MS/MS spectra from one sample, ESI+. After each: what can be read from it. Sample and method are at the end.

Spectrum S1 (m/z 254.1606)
**Very strong** 195.113 [C10H15N2O2+] / 167.118 [C9H15N2O+]
**Strong** 125.071 [C6H9N2O+] / 98.059 [C5H8NO+]
**Medium** 194.128 [C10H16N3O+] / 168.121 / 122.096 [C8H12N+] / 196.117 / 154.073 [C5H8N5O+] / 99.065 / 166.134 [C9H16N3+]
**Weak** 254.161 [C11H20N5O2+ (precursor)] / 97.078 / 126.077 / 80.047 / 155.082
Result: [M+H]+ of C11H19N5O2; a weak lead is Verpacamide A, NC(N)=NCCCC1NC(=O)C2CCCN2C1=O or something close to it. Likely class: Carboxylic acids and derivatives. Estimated probability 0.67. It comes off at 0.4 min.
Candidates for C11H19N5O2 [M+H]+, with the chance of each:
- Verpacamide A, NC(N)=NCCCC1NC(=O)C2CCCN2C1=O 67%
- not listed 33%

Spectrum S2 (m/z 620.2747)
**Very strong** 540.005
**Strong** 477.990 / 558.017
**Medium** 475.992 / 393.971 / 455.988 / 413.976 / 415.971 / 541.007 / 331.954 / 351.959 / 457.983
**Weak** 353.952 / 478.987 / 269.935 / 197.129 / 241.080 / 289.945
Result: Best ion formula, uncertain: C25H42N5O13+. This scan alone may not settle the call. Some main peaks are unassigned, so the spectrum may be mixed. It comes off at 0.8 min.

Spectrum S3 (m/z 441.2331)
**Very strong** 244.129 [C10H18N3O4+]
**Strong** 147.076 [C5H11N2O3+] / 169.134 [C9H17N2O+] / 227.102 [C10H15N2O4+]
**Medium** 230.117 [C14H16NO2+] / 213.091 [C14H13O2+] / 197.127 [C10H17N2O2+] / 173.126 [C8H17N2O2+] / 130.047 / 214.088 [C13H12NO2+] / 86.094 / 116.069 / 87.052 / 139.125 [C8H15N2+] / 246.043 / 120.066 [C4H10NO3+] / 146.058 / 201.122 [C9H17N2O3+]
Result: Ion C20H33N4O7+, likely [M+H]+ of C20H32N4O7; structure open. Estimated probability 0.81. It comes off at 1.1 min.

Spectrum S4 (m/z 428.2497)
**Very strong** 244.129 [C10H18N3O4+] / 147.076 [C5H11N2O3+]
**Strong** 130.051 [C5H8NO3+]
**Medium** 157.134 [C8H17N2O+] / 227.099 [C5H15N4O6+] / 245.131 / 217.115 / 86.096 [C5H12N+] / 190.967 / 198.125 / 115.082 / 186.091 [C12H12NO+] / 148.073 / 157.102 [C12H13+] / 403.211 / 183.148 [C10H19N2O+] / 218.120 / 123.056 [C6H7N2O+]
Result: Ion C19H34N5O6+, likely [M+H]+ of C19H33N5O6; structure open. Likely class: Polypeptides. This scan alone may not settle the call. Estimated probability 0.93. It comes off at 1.2 min.
Candidates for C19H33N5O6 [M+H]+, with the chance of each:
- CCC(C)C(NC(=O)C(C)N)C(=O)N1CCCC1C(=O)NC(CCC(N)=O)C(=O)O (in silico) 12%
- CC(C)CC(NC(=O)C(C)N)C(=O)N1CCCC1C(=O)NC(CCC(N)=O)C(=O)O (in silico) 8%
- not listed 80%

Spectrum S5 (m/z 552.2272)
**Very strong** 136.077 [C8H10NO+] / 203.104
**Medium** 204.107 / 187.072 [C7H11N2O4+] / 201.122 / 159.076 [C6H11N2O3+] / 119.048 / 169.135 [C9H17N2O+] / 284.138 / 116.074 / 155.050 [C11H7O+] / 147.050 / 185.092 [C8H13N2O3+] / 205.097 [C11H13N2O2+]
**Weak** 114.052 / 340.956 / 341.213 / 197.104
Result: [M+H]+ of C24H33N5O10; a weak lead is CC(NC(=O)C(N)CC(=O)O)C(=O)NC(Cc1ccc(O)cc1)C(=O)N1CCCC1C(=O)NC(CO)C(=O)O or something close to it. Estimated probability 0.51. It comes off at 1.4 min.
Candidates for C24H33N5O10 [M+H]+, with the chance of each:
- CC(NC(=O)C(N)CC(=O)O)C(=O)NC(Cc1ccc(O)cc1)C(=O)N1CCCC1C(=O)NC(CO)C(=O)O 23%
- NCC(=O)NC(CCC(=O)O)C(=O)NC(Cc1ccc(O)cc1)C(=O)N1CCCC1C(=O)NC(CO)C(=O)O (in silico) 3%
- not listed 74%

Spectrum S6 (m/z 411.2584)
**Very strong** 213.121
**Strong** 116.071 [C5H10NO2+]
**Medium** 171.150 [C9H19N2O+] / 214.126 / 199.147 [C15H19+] / 169.134 [C9H17N2O+] / 136.073 / 98.077 / 142.052 / 117.069 [C9H9+] / 112.035 / 102.057 / 128.109 / 146.061 [C9H8NO+] / 173.127 [C8H17N2O2+] / 215.097 / 312.037
**Weak** 204.061 [C6H10N3O5+]
Result: Likely CC(C)C(N)C(=O)NC(C(=O)N1CCCC1C(=O)N1CCCC1C(=O)O)C(C)C or a close isomer (C20H34N4O5, [M+H]+). Estimated probability 0.75. It comes off at 2.1 min.
Candidates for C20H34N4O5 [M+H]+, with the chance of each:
- CC(C)C(N)C(=O)NC(C(=O)N1CCCC1C(=O)N1CCCC1C(=O)O)C(C)C 75%
- not listed 25%

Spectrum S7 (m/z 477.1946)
**Very strong** 110.071 [C5H8N3+]
**Strong** 378.129 / 237.119 / 221.103 / 281.074 / 129.104 [C6H13N2O+] / 84.044 [C4H6NO+] / 138.052 / 86.096 [C5H12N+] / 102.055 [C4H8NO2+] / 84.080 [C5H10N+] / 235.066 / 263.065 / 176.080 / 120.082 [C8H10N+]
**Medium** 136.076 [C8H10NO+] / 477.192 [C20H30N4NaO8+ (precursor)] / 181.056
Result: Ion C20H30N4NaO8+, likely [M+Na]+ of C20H30N4O8; structure open. Another ion of the same compound would help confirm this. Estimated probability 0.82. It comes off at 2.3 min.

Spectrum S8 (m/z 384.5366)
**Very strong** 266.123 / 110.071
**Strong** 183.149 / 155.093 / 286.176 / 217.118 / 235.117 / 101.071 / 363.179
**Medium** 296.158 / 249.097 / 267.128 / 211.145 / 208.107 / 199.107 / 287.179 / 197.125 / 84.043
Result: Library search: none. Formula: undetermined. Fragments with one fitting formula: 101.071 C4H9N2O+. It comes off at 2.4 min.

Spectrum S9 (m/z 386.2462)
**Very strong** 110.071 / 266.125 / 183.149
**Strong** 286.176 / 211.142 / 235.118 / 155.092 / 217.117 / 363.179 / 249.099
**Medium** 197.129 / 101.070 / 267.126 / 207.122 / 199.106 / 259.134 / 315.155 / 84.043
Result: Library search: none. Formula: undetermined. Fragments with one fitting formula: 101.070 C4H9N2O+. It comes off at 2.4 min.

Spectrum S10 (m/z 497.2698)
**Very strong** 230.113 [C9H16N3O4+] / 155.081 [C7H11N2O2+]
**Strong** 127.087 [C6H11N2O+]
**Medium** 213.088 / 133.061 [C4H9N2O3+] / 231.119 / 158.117 [C8H16NO2+] / 112.109 / 136.074
**Weak** 185.093 [C8H13N2O3+] / 110.070 [C5H8N3+] / 156.081 [C11H10N+] / 174.021 / 130.088 / 244.102 / 252.127 / 212.102 / 129.107
Result: [M+H]+ of C22H36N6O7; a weak lead is CCC(C)C(NC(=O)C1CCCN1C(=O)CN)C(=O)N1CCCC1C(=O)NC(CC(N)=O)C(=O)O or something close to it. Estimated probability 0.52. It comes off at 2.4 min.
Candidates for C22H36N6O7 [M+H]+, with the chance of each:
- CCC(C)C(NC(=O)C1CCCN1C(=O)CN)C(=O)N1CCCC1C(=O)NC(CC(N)=O)C(=O)O 30%
- CC(C)CC(NC(=O)C1CCCN1C(=O)CN)C(=O)N1CCCC1C(=O)NC(CC(N)=O)C(=O)O (in silico) 10%
- not listed 60%

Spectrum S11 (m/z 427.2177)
**Very strong** 215.138 [C10H19N2O3+]
**Strong** 244.129 [C10H18N3O4+]
**Medium** 197.128 [C10H17N2O2+] / 203.104 [C8H15N2O4+] / 147.078 [C5H11N2O3+] / 140.070 [C7H10NO2+] / 217.121 / 185.094 / 213.090 [C14H13O2+] / 211.144 [C11H19N2O2+] / 314.175 / 216.138 [C14H18NO+] / 155.114 / 169.129 / 129.101 [C6H13N2O+] / 134.079 / 173.125 / 183.113 [C9H15N2O2+]
Result: Best ion formula, uncertain: C19H31N4O7+. This scan alone may not settle the call. Estimated probability 0.77. It comes off at 2.4 min.

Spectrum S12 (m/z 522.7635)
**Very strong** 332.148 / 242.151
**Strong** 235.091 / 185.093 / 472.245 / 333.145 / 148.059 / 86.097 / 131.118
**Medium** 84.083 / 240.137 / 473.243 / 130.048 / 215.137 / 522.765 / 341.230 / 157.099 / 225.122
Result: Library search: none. Formula: undetermined. Fragments with one fitting formula: 86.097 C5H12N+. It comes off at 2.4 min.

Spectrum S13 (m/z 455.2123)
**Very strong** 215.139 [C10H19N2O3+]
**Medium** 216.144 / 167.083 [C8H11N2O2+] / 195.072 [C4H11N4O5+] / 84.045 [C4H6NO+] / 213.087 [C9H13N2O4+] / 181.098 [C9H13N2O2+]
**Weak** 169.134 [C9H17N2O+] / 245.113 [C10H17N2O5+] / 102.056 [C4H8NO2+] / 223.073 [C10H11N2O4+] / 241.084 / 292.102 / 129.102 / 255.099
Result: Ion C20H31N4O8+, likely [M+H]+ of C20H30N4O8; structure open. Estimated probability 0.88. It comes off at 2.5 min.
Candidates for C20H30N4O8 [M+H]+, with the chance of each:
- CC(C)C(NC(=O)C1CCCN1C(=O)C(CCC(=O)O)NC(=O)C1CCC(=O)N1)C(=O)O (in silico) 16%
- not listed 84%

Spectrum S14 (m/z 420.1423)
**Very strong** 146.027 [C5H8NO2S+]
**Medium** 100.022 [C4H6NS+] / 245.092 [C13H13N2O3+] / 105.001 [C3H5O2S+] / 147.029 / 110.072 [C5H8N3+]
**Weak** 129.105 / 165.067 [C8H9N2O2+] / 159.088 / 199.087 / 137.076 / 148.025
Result: Ion C16H26N3O8S+, likely [M+H]+ of C16H25N3O8S; structure open. Estimated probability 0.77. It comes off at 2.5 min.

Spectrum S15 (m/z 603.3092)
**Very strong** 244.129 [C10H18N3O4+]
**Strong** 203.100 / 217.082 / 346.129 [C18H20NO6+] / 231.097
**Medium** 243.136 / 245.080 / 147.077 [C5H11N2O3+] / 603.315 [C29H43N6O8+ (precursor)] / 197.127 / 136.076 [C8H10NO+] / 245.132 / 328.115 / 135.060 / 102.055 [C4H8NO2+] / 225.124 [C11H17N2O3+] / 314.168 / 181.062 [C8H9N2O3+]
Result: [M+H]+ of C29H42N6O8; a weak lead is CC(C)C(N)C(=O)N1CCCC1C(=O)NC(Cc1ccc(O)cc1)C(=O)N1CCCC1C(=O)NC(CCC(N)=O)C(=O)O or something close to it. This scan alone may not settle the call. Estimated probability 0.70. It comes off at 2.5 min.
Candidates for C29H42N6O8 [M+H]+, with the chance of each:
- CC(C)C(N)C(=O)N1CCCC1C(=O)NC(Cc1ccc(O)cc1)C(=O)N1CCCC1C(=O)NC(CCC(N)=O)C(=O)O 70%
- not listed 30%

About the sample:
Acquired on: maXis
Treatment: Tyrosocholic acid
Setting: bioreactor
Time: 6 h
Study: Bile Acid Bioreactor Samples
Repository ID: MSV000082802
